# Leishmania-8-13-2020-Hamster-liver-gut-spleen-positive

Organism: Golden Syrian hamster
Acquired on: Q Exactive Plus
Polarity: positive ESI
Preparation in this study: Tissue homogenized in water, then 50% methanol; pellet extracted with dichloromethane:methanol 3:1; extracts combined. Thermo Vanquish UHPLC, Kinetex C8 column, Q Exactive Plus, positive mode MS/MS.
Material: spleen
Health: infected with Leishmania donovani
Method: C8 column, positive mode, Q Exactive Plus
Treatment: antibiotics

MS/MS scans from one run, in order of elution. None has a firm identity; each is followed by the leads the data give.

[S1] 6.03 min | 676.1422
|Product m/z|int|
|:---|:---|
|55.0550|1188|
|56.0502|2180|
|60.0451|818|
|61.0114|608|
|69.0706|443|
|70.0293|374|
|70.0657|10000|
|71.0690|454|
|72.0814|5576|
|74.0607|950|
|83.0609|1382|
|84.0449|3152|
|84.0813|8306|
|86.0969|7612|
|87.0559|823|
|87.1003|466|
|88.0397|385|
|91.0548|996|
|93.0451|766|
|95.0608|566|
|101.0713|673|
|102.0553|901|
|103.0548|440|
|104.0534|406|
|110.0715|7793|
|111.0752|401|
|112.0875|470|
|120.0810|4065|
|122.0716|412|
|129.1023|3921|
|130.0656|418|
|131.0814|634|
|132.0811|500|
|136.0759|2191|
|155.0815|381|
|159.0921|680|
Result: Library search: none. Formula candidates: C20H30N5O21+, score 0.22. Low-mass fragments fit 159.0921 C10H11N2+, 132.0811 C9H10N+, 131.0814 C5H11N2O2+, 120.0810 C8H10N+, 110.0715 C5H8N3+, 102.0553 C4H8NO2+, 101.0713 C4H9N2O+, 95.0608 C5H7N2+, 93.0451 C5H5N2+, 91.0548 C7H7+, 87.0559 C3H7N2O+, 86.0969 C5H12N+, 84.0813 C5H10N+, 84.0449 C4H6NO+, 83.0609 C4H7N2+, 74.0607 C3H8NO+, 72.0814 C4H10N+, 70.0657 C4H8N+, 60.0451 C2H6NO+, 56.0502 C3H6N+, 55.0550 C4H7+. Possible markers: 120.0810 (phenylalanine immonium), 110.0715 (histidine immonium), 86.0969 (leucine or isoleucine immonium).

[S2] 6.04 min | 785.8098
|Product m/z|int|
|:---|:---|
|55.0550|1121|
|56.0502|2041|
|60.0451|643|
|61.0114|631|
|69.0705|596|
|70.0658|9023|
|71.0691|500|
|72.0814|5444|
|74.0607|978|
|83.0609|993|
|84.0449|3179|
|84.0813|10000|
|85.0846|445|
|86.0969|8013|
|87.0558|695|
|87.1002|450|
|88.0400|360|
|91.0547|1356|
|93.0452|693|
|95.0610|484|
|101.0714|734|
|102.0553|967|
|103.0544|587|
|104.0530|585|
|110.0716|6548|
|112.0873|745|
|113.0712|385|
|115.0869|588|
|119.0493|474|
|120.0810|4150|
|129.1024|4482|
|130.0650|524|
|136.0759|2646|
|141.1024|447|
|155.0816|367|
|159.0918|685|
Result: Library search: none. Formula: undetermined. Low-mass fragments fit 159.0918 C10H11N2+, 130.0650 C9H8N+, 120.0810 C8H10N+, 115.0869 C5H11N2O+, 110.0716 C5H8N3+, 103.0544 C8H7+, 102.0553 C4H8NO2+, 101.0714 C4H9N2O+, 93.0452 C5H5N2+, 91.0547 C7H7+, 87.0558 C3H7N2O+, 86.0969 C5H12N+, 84.0813 C5H10N+, 84.0449 C4H6NO+, 83.0609 C4H7N2+, 74.0607 C3H8NO+, 72.0814 C4H10N+, 70.0658 C4H8N+, 69.0705 C5H9+, 60.0451 C2H6NO+, 56.0502 C3H6N+, 55.0550 C4H7+. Possible markers: 120.0810 (phenylalanine immonium), 110.0716 (histidine immonium), 86.0969 (leucine or isoleucine immonium).

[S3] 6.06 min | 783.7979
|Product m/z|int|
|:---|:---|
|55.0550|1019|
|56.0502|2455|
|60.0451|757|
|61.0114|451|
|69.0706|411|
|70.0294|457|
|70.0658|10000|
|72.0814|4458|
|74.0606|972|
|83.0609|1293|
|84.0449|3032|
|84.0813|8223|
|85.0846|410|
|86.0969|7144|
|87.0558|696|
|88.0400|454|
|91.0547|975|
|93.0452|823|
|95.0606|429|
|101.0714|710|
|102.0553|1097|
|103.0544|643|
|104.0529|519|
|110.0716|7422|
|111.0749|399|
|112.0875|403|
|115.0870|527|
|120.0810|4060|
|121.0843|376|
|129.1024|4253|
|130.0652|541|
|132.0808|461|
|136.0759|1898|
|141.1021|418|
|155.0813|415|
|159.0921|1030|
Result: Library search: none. Formula: undetermined. Low-mass fragments fit 159.0921 C10H11N2+, 130.0652 C9H8N+, 120.0810 C8H10N+, 115.0870 C5H11N2O+, 110.0716 C5H8N3+, 103.0544 C8H7+, 102.0553 C4H8NO2+, 101.0714 C4H9N2O+, 93.0452 C5H5N2+, 91.0547 C7H7+, 87.0558 C3H7N2O+, 86.0969 C5H12N+, 84.0813 C5H10N+, 84.0449 C4H6NO+, 83.0609 C4H7N2+, 74.0606 C3H8NO+, 72.0814 C4H10N+, 70.0658 C4H8N+, 60.0451 C2H6NO+, 56.0502 C3H6N+, 55.0550 C4H7+. Possible markers: 120.0810 (phenylalanine immonium), 110.0716 (histidine immonium), 86.0969 (leucine or isoleucine immonium).

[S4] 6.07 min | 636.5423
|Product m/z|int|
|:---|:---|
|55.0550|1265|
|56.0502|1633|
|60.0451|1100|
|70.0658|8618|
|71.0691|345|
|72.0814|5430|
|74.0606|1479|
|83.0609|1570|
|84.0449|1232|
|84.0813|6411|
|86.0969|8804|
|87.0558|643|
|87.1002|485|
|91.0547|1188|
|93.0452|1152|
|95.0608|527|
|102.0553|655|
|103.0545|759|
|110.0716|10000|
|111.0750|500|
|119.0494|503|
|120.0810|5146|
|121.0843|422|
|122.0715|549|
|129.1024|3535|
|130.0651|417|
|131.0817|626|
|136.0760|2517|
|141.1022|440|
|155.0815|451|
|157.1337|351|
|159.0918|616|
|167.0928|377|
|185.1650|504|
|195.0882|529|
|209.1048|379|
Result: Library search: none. Formula candidates: C41H70N3O2+, score 0.08. Low-mass fragments fit 159.0918 C10H11N2+, 131.0817 C5H11N2O2+, 122.0715 C6H8N3+, 120.0810 C8H10N+, 110.0716 C5H8N3+, 103.0545 C8H7+, 102.0553 C4H8NO2+, 95.0608 C5H7N2+, 93.0452 C5H5N2+, 91.0547 C7H7+, 87.0558 C3H7N2O+, 86.0969 C5H12N+, 84.0813 C5H10N+, 84.0449 C4H6NO+, 83.0609 C4H7N2+, 74.0606 C3H8NO+, 72.0814 C4H10N+, 70.0658 C4H8N+, 60.0451 C2H6NO+, 56.0502 C3H6N+, 55.0550 C4H7+. Possible markers: 120.0810 (phenylalanine immonium), 110.0716 (histidine immonium), 86.0969 (leucine or isoleucine immonium).

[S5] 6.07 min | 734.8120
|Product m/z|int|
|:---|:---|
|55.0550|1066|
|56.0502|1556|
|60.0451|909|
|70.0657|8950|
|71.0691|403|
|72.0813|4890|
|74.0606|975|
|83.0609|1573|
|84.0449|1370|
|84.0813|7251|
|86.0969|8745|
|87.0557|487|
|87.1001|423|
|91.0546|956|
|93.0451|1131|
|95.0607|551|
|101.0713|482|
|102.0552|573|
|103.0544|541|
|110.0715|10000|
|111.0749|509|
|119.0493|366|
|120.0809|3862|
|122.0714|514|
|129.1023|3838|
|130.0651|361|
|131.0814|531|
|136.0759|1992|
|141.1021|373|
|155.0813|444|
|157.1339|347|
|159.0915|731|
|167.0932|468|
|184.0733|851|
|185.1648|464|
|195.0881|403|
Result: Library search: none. Formula: undetermined. Low-mass fragments fit 159.0915 C10H11N2+, 131.0814 C5H11N2O2+, 122.0714 C6H8N3+, 120.0809 C8H10N+, 110.0715 C5H8N3+, 103.0544 C8H7+, 102.0552 C4H8NO2+, 95.0607 C5H7N2+, 93.0451 C5H5N2+, 91.0546 C7H7+, 86.0969 C5H12N+, 84.0813 C5H10N+, 84.0449 C4H6NO+, 83.0609 C4H7N2+, 74.0606 C3H8NO+, 72.0813 C4H10N+, 70.0657 C4H8N+, 60.0451 C2H6NO+, 56.0502 C3H6N+, 55.0550 C4H7+. Possible markers: 120.0809 (phenylalanine immonium), 110.0715 (histidine immonium), 84.0813 (lysine or pipecolate immonium).

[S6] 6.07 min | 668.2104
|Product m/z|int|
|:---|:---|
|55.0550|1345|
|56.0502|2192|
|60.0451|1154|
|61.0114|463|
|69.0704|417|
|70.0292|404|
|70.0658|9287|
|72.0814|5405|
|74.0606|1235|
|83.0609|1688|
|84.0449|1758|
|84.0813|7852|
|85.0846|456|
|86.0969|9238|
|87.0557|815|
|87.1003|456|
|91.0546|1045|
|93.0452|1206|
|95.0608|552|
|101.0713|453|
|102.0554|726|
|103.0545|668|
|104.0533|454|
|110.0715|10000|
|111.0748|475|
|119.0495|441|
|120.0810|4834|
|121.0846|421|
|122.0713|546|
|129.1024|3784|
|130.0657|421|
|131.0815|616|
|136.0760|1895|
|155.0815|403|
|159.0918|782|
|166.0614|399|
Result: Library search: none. Formula: undetermined. Low-mass fragments fit 159.0918 C10H11N2+, 131.0815 C5H11N2O2+, 122.0713 C6H8N3+, 120.0810 C8H10N+, 110.0715 C5H8N3+, 103.0545 C8H7+, 102.0554 C4H8NO2+, 95.0608 C5H7N2+, 93.0452 C5H5N2+, 91.0546 C7H7+, 87.0557 C3H7N2O+, 86.0969 C5H12N+, 84.0813 C5H10N+, 84.0449 C4H6NO+, 83.0609 C4H7N2+, 74.0606 C3H8NO+, 72.0814 C4H10N+, 70.0658 C4H8N+, 60.0451 C2H6NO+, 56.0502 C3H6N+, 55.0550 C4H7+. Possible markers: 120.0810 (phenylalanine immonium), 110.0715 (histidine immonium), 86.0969 (leucine or isoleucine immonium).

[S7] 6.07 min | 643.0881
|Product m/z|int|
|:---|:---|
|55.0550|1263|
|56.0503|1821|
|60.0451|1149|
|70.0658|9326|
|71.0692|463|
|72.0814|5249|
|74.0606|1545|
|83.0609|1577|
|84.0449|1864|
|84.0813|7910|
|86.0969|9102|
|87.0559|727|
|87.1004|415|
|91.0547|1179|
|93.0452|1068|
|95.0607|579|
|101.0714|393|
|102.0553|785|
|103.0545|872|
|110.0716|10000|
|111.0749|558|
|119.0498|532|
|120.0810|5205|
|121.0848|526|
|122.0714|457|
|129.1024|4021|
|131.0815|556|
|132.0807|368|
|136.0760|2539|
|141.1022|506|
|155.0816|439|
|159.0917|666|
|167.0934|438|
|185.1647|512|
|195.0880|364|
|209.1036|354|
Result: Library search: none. Formula: undetermined. Low-mass fragments fit 159.0917 C10H11N2+, 131.0815 C5H11N2O2+, 120.0810 C8H10N+, 110.0716 C5H8N3+, 103.0545 C8H7+, 102.0553 C4H8NO2+, 95.0607 C5H7N2+, 93.0452 C5H5N2+, 91.0547 C7H7+, 87.0559 C3H7N2O+, 86.0969 C5H12N+, 84.0813 C5H10N+, 84.0449 C4H6NO+, 83.0609 C4H7N2+, 74.0606 C3H8NO+, 72.0814 C4H10N+, 70.0658 C4H8N+, 60.0451 C2H6NO+, 56.0503 C3H6N+, 55.0550 C4H7+. Possible markers: 120.0810 (phenylalanine immonium), 110.0716 (histidine immonium), 86.0969 (leucine or isoleucine immonium).

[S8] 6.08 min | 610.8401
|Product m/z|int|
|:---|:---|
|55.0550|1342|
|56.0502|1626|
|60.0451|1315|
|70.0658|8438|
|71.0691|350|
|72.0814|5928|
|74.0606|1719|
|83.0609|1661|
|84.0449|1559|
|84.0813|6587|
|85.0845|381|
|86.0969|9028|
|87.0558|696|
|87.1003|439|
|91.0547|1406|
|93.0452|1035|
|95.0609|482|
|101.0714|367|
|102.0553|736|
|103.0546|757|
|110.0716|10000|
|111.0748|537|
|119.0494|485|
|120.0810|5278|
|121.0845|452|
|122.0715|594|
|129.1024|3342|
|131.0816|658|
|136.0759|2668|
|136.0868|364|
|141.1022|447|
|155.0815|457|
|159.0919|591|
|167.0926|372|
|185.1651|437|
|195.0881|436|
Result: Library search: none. Formula: undetermined. Low-mass fragments fit 159.0919 C10H11N2+, 131.0816 C5H11N2O2+, 122.0715 C6H8N3+, 120.0810 C8H10N+, 110.0716 C5H8N3+, 103.0546 C8H7+, 102.0553 C4H8NO2+, 93.0452 C5H5N2+, 91.0547 C7H7+, 87.0558 C3H7N2O+, 86.0969 C5H12N+, 84.0813 C5H10N+, 84.0449 C4H6NO+, 83.0609 C4H7N2+, 74.0606 C3H8NO+, 72.0814 C4H10N+, 70.0658 C4H8N+, 60.0451 C2H6NO+, 56.0502 C3H6N+, 55.0550 C4H7+. Possible markers: 120.0810 (phenylalanine immonium), 110.0716 (histidine immonium), 86.0969 (leucine or isoleucine immonium).

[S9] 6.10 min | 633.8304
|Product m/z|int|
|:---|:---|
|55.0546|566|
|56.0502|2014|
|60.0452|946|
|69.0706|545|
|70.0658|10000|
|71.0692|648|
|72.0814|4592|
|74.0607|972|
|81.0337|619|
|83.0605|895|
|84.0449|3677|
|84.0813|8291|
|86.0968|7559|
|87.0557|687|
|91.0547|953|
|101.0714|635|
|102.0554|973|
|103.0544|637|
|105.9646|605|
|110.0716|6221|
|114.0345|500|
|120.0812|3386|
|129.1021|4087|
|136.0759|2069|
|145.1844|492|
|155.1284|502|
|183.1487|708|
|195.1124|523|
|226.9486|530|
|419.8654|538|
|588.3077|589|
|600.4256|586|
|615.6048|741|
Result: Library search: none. Formula: undetermined. Low-mass fragments fit 120.0812 C8H10N+, 103.0544 C8H7+, 102.0554 C4H8NO2+, 101.0714 C4H9N2O+, 91.0547 C7H7+, 87.0557 C3H7N2O+, 86.0968 C5H12N+, 84.0813 C5H10N+, 84.0449 C4H6NO+, 83.0605 C4H7N2+, 74.0607 C3H8NO+, 72.0814 C4H10N+, 70.0658 C4H8N+, 69.0706 C5H9+, 60.0452 C2H6NO+, 56.0502 C3H6N+, 55.0546 C4H7+. Possible markers: 120.0812 (phenylalanine immonium), 86.0968 (leucine or isoleucine immonium), 84.0813 (lysine or pipecolate immonium).

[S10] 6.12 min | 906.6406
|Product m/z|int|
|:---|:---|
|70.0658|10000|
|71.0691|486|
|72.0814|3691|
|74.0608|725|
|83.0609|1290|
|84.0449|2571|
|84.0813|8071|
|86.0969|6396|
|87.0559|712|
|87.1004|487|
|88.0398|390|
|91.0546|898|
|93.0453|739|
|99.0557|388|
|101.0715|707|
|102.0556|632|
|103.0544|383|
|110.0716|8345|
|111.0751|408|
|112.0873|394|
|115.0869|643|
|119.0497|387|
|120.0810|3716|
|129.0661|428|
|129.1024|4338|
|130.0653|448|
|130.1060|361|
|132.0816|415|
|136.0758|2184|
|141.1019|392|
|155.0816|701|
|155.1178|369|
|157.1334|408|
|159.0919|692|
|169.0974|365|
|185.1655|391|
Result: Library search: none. Formula: undetermined. Low-mass fragments fit 159.0919 C10H11N2+, 120.0810 C8H10N+, 115.0869 C5H11N2O+, 102.0556 C4H8NO2+, 101.0715 C4H9N2O+, 93.0453 C5H5N2+, 91.0546 C7H7+, 87.0559 C3H7N2O+, 86.0969 C5H12N+, 84.0813 C5H10N+, 84.0449 C4H6NO+, 83.0609 C4H7N2+, 74.0608 C3H8NO+, 72.0814 C4H10N+, 70.0658 C4H8N+. Possible markers: 120.0810 (phenylalanine immonium), 86.0969 (leucine or isoleucine immonium), 84.0813 (lysine or pipecolate immonium).

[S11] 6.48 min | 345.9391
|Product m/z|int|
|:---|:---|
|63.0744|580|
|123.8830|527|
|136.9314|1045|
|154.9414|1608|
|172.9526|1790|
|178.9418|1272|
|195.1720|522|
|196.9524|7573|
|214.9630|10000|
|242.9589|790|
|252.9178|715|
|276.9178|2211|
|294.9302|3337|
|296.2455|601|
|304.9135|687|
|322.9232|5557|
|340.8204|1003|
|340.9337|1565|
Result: Reads as inorganic or metal-containing ion. (p = 0.80)
